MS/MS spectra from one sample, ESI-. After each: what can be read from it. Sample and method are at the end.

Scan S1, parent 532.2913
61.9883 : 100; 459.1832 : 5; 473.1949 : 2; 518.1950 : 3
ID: Tentative composition C29H42NO8-. Estimated probability 0.87. Collision energy 27.5.

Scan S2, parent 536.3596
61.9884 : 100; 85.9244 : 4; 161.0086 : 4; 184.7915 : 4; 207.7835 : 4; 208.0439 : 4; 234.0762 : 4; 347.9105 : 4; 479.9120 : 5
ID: Tentative composition C30H50NO7-. Estimated probability 0.72. Collision energy 27.5.
Fragment ions: 161.0086: C5H5O6-

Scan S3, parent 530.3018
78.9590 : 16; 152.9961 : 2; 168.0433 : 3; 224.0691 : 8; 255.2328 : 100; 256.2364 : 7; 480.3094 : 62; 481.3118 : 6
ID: Probably LPC 16:0, C24H50NO7P, as [M+Cl]-. Estimated probability 0.85. Collision energy 27.5.
Fragment ions: 255.2328: C16H31O2-

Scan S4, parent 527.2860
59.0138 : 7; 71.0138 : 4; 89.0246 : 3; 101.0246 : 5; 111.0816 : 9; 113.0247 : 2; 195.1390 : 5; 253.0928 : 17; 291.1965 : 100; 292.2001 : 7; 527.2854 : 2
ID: Ion C27H43O10-, likely [M-H]- of C27H44O10; structure open. Estimated probability 0.86. Collision energy 27.5.
Fragment ions: 59.0138: C2H3O2-; 71.0138: C3H3O2-; 101.0246: C4H5O3-; 111.0816: C7H11O-; 195.1390: C12H19O2-; 253.0928: C9H17O8-; 291.1965: C18H27O3-; 527.2854: C27H43O10- precursor

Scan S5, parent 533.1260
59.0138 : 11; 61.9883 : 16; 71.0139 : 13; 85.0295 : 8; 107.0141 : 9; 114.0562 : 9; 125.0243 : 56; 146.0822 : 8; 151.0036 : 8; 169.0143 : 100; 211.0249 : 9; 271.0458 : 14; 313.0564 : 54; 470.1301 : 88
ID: Candidate ion formulas, none certain: C20H25N2O15- (score 0.74, explains 91%). If C20H25N2O15-: fragment formulas: 313.0564 C13H13O9-, 271.0458 C11H11O8-, 211.0249 C9H7O6-, 169.0143 C7H5O5-, 146.0822 C6H12NO3-, 125.0243 C6H5O3-, 114.0562 C5H8NO2-, 85.0295 C4H5O2-, 71.0139 C3H3O2-, 59.0138 C2H3O2-. Collision energy 27.5.

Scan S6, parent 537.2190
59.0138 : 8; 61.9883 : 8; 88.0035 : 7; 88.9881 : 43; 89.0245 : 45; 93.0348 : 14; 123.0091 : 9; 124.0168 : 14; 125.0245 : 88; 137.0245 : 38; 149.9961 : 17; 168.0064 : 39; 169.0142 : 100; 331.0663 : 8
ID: Fragments with one fitting formula: 125.0245 C6H5O3-, 93.0348 C6H5O-, 89.0245 C3H5O3-, 59.0138 C2H3O2-. Often a marker: 89.0245 (lactate); isomers are possible. Collision energy 27.5.

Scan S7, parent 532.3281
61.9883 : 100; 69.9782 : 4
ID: Tentative composition C30H46NO7-. Estimated probability 0.74. Collision energy 27.5.

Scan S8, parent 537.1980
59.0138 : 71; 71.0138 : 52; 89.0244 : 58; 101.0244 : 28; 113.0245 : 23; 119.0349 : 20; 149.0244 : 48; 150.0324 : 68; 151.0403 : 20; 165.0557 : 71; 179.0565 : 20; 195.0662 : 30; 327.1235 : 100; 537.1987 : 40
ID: Tentatively COc1cc(C(O)C(COC2OC(CO)C(O)C(O)C2O)Oc2ccc(C=CCO)cc2OC)ccc1O or a related isomer (C26H34O12, [M-H]-). Estimated probability 0.51. Collision energy 27.5.
Fragment ions: 59.0138: C2H3O2-; 71.0138: C3H3O2-; 89.0244: C3H5O3-; 101.0244: C4H5O3-; 113.0245: C5H5O3-; 119.0349: C4H7O4-; 149.0244: C8H5O3-; 150.0324: C8H6O3-•; 151.0403: C8H7O3-; 165.0557: C9H9O3-; 179.0565: C6H11O6-; 195.0662: C10H11O4-; 327.1235: C19H19O5-; 537.1987: C26H33O12- precursor

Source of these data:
Species named by the depositors: Toxicodendron succedaneum
Mass spectrometer: Q Exactive
Project: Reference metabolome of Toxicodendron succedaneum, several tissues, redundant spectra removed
